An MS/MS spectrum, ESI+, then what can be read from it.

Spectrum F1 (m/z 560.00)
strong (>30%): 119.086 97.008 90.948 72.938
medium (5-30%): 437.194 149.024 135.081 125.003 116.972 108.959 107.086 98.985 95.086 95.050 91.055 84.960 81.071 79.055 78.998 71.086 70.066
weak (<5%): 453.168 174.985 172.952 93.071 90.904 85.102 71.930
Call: Likely inorganic or metal-containing ion. A better scan would help confirm this. RT = 27.9 min

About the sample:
Instrument: Q Exactive
Run details: material: sewage sludge
Dataset: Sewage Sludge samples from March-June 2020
